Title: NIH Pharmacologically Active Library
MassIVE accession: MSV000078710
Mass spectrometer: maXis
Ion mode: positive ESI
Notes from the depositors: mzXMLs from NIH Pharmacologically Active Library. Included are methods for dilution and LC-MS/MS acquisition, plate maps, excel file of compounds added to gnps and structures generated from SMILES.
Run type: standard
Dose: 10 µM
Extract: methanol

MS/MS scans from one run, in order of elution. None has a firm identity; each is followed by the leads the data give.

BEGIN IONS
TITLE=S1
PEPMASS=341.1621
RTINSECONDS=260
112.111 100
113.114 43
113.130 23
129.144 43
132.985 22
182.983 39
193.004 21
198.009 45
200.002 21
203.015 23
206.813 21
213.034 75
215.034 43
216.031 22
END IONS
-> Tentatively Eticlopride, CCc1cc(Cl)c(OC)c(C(=O)NCC2CCCN2CC)c1O (C17H25ClN2O3, [M+H]+).

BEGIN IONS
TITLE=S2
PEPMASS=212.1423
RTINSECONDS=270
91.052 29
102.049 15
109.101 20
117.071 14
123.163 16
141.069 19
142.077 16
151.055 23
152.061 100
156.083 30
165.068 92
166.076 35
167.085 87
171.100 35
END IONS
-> Likely formula C15H17N ([M+H]+, ion C15H18N+). Some main peaks are unassigned, so the spectrum may be mixed.

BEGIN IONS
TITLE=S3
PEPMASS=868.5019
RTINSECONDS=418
170.156 7
179.181 8 C13H23+
186.911 9
245.224 10 C18H29+
336.171 8
343.424 7
515.930 7
534.898 8
537.392 100
538.397 30
539.392 19 C31H55O7+
543.371 7
557.714 7
836.560 7
END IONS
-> Best ion formula, uncertain: C45H74NO15+. A better scan would help confirm this.
